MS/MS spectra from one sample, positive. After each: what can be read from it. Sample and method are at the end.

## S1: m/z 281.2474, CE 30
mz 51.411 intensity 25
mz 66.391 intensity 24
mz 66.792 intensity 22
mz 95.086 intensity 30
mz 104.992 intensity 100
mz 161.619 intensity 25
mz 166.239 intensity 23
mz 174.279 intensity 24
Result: Ion formula probably C18H33O2+. This scan alone may not settle the call. Much of the strong signal is not assigned to this ion. The spectrum may be mixed. Eluted at 183 s.

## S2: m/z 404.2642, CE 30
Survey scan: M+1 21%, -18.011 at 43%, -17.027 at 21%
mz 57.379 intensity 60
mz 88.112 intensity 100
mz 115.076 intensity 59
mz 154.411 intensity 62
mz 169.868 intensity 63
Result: Ion formula probably C20H38NO7+. Much of the strong signal is not assigned to this ion. Eluted at 184 s.

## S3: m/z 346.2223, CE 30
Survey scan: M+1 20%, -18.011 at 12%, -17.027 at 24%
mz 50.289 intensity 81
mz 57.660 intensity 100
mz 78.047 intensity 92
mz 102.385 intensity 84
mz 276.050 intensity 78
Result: Ion formula probably C17H32NO6+. This scan alone may not settle the call. Much of the strong signal is not assigned to this ion. Eluted at 182 s.

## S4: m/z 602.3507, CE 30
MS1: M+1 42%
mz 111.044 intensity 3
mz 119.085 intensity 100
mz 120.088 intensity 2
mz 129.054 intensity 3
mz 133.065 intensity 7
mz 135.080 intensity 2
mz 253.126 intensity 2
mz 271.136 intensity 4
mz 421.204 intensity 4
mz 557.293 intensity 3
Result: Ranked ion formulas (unconfirmed): C34H52NO6S+ 0.79. Under C34H52NO6S+: fragment formulas: 133.065 C9H9O+, 119.085 C9H11+. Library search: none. Eluted at 184 s.

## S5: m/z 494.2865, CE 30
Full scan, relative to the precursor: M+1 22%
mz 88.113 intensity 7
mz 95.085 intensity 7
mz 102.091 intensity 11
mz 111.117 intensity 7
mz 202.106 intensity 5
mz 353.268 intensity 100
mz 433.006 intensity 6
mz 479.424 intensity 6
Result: Precursor loses C2H8NO4P to 353.268. By mass alone: 111.117 C8H15+, 102.091 C5H12NO+, 95.085 C7H11+. Ranked ion formulas (unconfirmed): C25H40N3O7+ 0.12. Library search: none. Eluted at 186 s.

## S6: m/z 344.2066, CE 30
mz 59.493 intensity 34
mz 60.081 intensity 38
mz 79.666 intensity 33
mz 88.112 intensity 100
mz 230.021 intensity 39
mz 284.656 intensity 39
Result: Ion formula probably C17H30NO6+. Much of the strong signal is not assigned to this ion. The spectrum may be mixed. Eluted at 181 s.

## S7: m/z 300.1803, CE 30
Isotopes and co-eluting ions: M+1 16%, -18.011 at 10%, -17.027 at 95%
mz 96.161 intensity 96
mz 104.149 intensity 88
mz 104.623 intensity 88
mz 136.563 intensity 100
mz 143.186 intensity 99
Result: Ion formula probably C15H26NO5+. This scan alone may not settle the call. Much of the strong signal is not assigned to this ion. Eluted at 186 s.

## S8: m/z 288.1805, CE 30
mz 87.290 intensity 14
mz 88.076 intensity 33 = C4H10NO+
mz 94.357 intensity 14
mz 106.086 intensity 100 = C4H12NO2+
mz 150.219 intensity 15
mz 270.279 intensity 30
Result: Ion formula C14H26NO5+; adduct and structure open. The spectrum may be mixed. Eluted at 185 s.

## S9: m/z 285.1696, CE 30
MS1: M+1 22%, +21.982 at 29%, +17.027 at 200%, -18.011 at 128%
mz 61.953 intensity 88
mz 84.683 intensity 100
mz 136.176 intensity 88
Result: Ion formula probably C15H25O5+. This ion alone may not settle the call. Much of the strong signal is not assigned to this ion. Eluted at 185 s.

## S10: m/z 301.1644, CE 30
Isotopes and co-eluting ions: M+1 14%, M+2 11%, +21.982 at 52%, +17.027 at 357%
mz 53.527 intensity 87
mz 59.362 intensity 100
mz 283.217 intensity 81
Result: Ion formula probably C15H25O6+. This ion alone may not settle the call. Much of the strong signal is not assigned to this ion. Eluted at 186 s.

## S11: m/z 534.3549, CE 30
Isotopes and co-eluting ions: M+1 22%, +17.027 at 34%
mz 78.972 intensity 7
mz 104.107 intensity 70 = C5H14NO+
mz 184.073 intensity 100 = C5H15NO4P+
mz 534.358 intensity 29 = C27H53NO7P+ (precursor)
Result: Tentatively the lipid LPC 19:2 (C27H52NO7P, [M+H]+). Eluted at 184 s.

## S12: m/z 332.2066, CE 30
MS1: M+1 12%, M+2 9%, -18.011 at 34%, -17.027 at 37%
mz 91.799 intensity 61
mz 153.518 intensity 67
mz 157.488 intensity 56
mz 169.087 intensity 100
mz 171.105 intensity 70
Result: Ion formula probably C16H30NO6+. This ion alone may not settle the call. Much of the strong signal is not assigned to this ion. Eluted at 184 s.

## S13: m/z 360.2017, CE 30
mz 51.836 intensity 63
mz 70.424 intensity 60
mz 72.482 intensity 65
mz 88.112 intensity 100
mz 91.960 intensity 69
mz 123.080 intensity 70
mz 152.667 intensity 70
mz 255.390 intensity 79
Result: Ion formula probably C17H30NO7+. This scan alone may not settle the call. Much of the strong signal is not assigned to this ion. The spectrum may be mixed. Eluted at 181 s.

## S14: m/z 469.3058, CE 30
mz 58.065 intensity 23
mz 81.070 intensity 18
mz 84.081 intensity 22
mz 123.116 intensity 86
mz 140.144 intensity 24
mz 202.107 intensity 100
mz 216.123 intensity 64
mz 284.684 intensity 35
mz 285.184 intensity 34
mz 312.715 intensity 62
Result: By mass alone: 123.116 C9H15+, 84.081 C5H10N+, 81.070 C6H9+, 58.065 C3H8N+. Ranked ion formulas (unconfirmed): C28H41N2O4+ 0.42. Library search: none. The spectrum may be mixed. Eluted at 184 s.

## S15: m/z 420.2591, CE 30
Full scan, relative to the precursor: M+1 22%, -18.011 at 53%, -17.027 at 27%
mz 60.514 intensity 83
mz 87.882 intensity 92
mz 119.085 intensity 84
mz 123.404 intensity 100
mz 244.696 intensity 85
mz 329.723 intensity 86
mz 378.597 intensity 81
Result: Ion formula probably C20H38NO8+. This scan alone may not settle the call. Much of the strong signal is not assigned to this ion. Eluted at 187 s.

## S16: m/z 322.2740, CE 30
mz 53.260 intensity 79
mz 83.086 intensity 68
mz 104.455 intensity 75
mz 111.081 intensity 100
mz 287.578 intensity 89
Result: Ion formula C20H36NO2+; adduct and structure open. This scan alone may not settle the call. Much of the strong signal is not assigned to this ion. The spectrum may be mixed. Eluted at 182 s.

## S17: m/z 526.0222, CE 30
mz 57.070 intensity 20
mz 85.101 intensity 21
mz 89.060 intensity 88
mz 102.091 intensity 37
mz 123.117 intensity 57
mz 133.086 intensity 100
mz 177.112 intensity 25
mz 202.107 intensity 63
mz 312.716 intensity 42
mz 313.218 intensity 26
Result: By mass alone: 133.086 C6H13O3+, 123.117 C9H15+, 102.091 C5H12NO+, 89.060 C4H9O2+, 85.101 C6H13+, 57.070 C4H9+. No confident formula. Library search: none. The spectrum may be mixed. Eluted at 186 s.

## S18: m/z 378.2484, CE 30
mz 55.055 intensity 37 = C4H7+
mz 57.033 intensity 78 = C3H5O+
mz 71.049 intensity 57 = C4H7O+
mz 97.065 intensity 86 = C6H9O+
mz 99.044 intensity 100 = C5H7O2+
mz 101.060 intensity 43 = C5H9O2+
mz 115.075 intensity 47 = C6H11O2+
Result: C18H36NO7+; most likely C18H32O7 as [M+NH4]+. No structure assigned. The spectrum may be mixed. Eluted at 183 s.

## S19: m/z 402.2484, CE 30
mz 88.112 intensity 5 = C5H14N+
mz 99.044 intensity 2
mz 102.128 intensity 4
mz 108.908 intensity 2
mz 283.263 intensity 100 = C18H35O2+
Result: Ion formula probably C20H36NO7+. This ion alone may not settle the call. The spectrum may be mixed. Eluted at 183 s.

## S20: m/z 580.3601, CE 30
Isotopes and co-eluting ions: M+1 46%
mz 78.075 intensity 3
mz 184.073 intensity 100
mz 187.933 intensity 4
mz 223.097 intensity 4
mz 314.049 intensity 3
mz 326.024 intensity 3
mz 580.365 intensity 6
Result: Ranked ion formulas (unconfirmed): C28H55NO9P+ 0.60. The first would be C28H54NO9P as [M+H]+. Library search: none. Eluted at 186 s.

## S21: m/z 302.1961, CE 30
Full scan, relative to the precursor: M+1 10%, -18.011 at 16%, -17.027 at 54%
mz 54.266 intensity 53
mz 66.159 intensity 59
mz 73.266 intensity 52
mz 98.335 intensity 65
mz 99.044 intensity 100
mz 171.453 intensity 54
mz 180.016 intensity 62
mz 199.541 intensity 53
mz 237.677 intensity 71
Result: Ion formula C15H28NO5+; adduct and structure open. This scan alone may not settle the call. Much of the strong signal is not assigned to this ion. Eluted at 186 s.

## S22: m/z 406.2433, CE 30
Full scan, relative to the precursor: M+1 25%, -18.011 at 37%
mz 53.941 intensity 76
mz 88.112 intensity 100 = C5H14N+
mz 113.039 intensity 66 = C9H5+
mz 123.080 intensity 74 = C8H11O+
mz 169.086 intensity 88 = C9H13O3+
mz 174.015 intensity 63 = C6H6O6+•
Result: Ion formula C19H36NO8+; adduct and structure open. This scan alone may not settle the call. Eluted at 185 s.
Structure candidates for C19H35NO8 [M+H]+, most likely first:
- COCC1CC(O)CN1C(=O)CCCCCOC1OC(CO)C(O)C(O)C1C: 0.11
- COC1CC(CO)N(C(=O)CCCCCOC2OC(CO)C(O)C(O)C2C)C1: 0.05
- none of these: 0.84

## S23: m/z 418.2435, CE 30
mz 58.203 intensity 37
mz 88.112 intensity 100 = C5H14N+
mz 95.267 intensity 39
mz 97.065 intensity 64 = C6H9O+
mz 214.734 intensity 34
mz 232.045 intensity 35 = C8H10NO7+
Result: Ion formula probably C20H36NO8+. The spectrum may be mixed. Eluted at 181 s.

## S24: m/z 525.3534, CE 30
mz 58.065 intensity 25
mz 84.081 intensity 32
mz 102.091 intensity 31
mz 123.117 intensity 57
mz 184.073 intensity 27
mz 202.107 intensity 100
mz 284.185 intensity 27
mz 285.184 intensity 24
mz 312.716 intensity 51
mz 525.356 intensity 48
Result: By mass alone: 123.117 C9H15+, 102.091 C5H12NO+, 84.081 C5H10N+, 58.065 C3H8N+. No confident formula. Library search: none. The spectrum may be mixed. Eluted at 184 s.

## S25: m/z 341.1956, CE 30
mz 123.080 intensity 100 = C8H11O+
mz 196.263 intensity 64
Result: Ion formula probably C18H29O6+. This scan alone may not settle the call. The spectrum may be mixed. Eluted at 181 s.

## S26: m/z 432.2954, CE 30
mz 88.112 intensity 100 = C5H14N+
mz 119.085 intensity 41 = C9H11+
mz 127.086 intensity 27
mz 239.128 intensity 25
mz 372.250 intensity 26
Result: Ion formula probably C22H42NO7+. This scan alone may not settle the call. The spectrum may be mixed. Eluted at 186 s.

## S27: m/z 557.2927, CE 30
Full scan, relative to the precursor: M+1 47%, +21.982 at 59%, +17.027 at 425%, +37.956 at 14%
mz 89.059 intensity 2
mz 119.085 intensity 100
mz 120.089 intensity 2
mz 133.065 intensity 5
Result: By mass alone: 119.085 C9H11+. No confident formula. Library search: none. Eluted at 184 s.

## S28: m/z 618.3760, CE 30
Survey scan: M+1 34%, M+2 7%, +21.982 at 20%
mz 86.097 intensity 3
mz 102.090 intensity 2
mz 123.080 intensity 3
mz 184.073 intensity 100 = C5H15NO4P+
mz 260.143 intensity 2
mz 618.377 intensity 7 = C31H57NO9P+ (precursor)
Result: Ion formula probably C31H57NO9P+. Likely class: Glycerophospholipids. Eluted at 185 s.

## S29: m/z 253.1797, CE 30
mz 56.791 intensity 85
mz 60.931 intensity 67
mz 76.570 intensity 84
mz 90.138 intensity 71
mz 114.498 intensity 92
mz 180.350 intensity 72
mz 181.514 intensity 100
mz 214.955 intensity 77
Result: Ion formula C15H25O3+; adduct and structure open. This scan alone may not settle the call. Much of the strong signal is not assigned to this ion. The spectrum may be mixed. Eluted at 186 s.

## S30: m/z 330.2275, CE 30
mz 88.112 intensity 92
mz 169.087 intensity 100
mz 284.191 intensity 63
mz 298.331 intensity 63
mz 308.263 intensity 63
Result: Ion formula probably C17H32NO5+. The spectrum may be mixed. Eluted at 181 s.

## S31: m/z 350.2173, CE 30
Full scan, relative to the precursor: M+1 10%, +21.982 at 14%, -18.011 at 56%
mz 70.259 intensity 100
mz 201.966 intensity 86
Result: Ion formula probably C16H32NO7+. This scan alone may not settle the call. Much of the strong signal is not assigned to this ion. Eluted at 186 s.

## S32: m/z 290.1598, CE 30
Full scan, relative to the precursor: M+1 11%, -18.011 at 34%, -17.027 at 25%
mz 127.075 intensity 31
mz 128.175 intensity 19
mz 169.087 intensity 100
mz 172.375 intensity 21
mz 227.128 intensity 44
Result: C13H24NO6+; most likely C13H20O6 as [M+NH4]+. No structure assigned. Eluted at 187 s.

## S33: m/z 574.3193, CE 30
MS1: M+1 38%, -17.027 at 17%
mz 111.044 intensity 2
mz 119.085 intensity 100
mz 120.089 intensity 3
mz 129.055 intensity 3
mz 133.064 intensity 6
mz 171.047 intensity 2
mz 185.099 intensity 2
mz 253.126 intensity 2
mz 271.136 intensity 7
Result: Ranked ion formulas (unconfirmed): C32H48NO6S+ 0.89. Under C32H48NO6S+: main product ions: 271.136 C14H23O3S+, 133.064 C9H9O+, 119.085 C9H11+. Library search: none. Eluted at 182 s.

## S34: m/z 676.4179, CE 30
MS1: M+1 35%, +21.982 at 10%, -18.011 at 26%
mz 86.096 intensity 4
mz 184.073 intensity 100 = C5H15NO4P+
mz 676.417 intensity 6 = C34H63NO10P+ (precursor)
Result: Probably PC 26:3;O2, C34H62NO10P, as [M+H]+. Eluted at 187 s.

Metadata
Organism: Caenorhabditis elegans
Mass spectrometer: Thermo Orbitrap ID-X Tribrid
Medium: NGM plates with OP50, 51 mM NaCl
Genotype: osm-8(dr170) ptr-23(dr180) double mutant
Time: day 1 adult
Method: positive mode lipidomics, C18
Material: whole worms (day 1 adults)
This injection: sample source: C.Elegans tissue
Dataset: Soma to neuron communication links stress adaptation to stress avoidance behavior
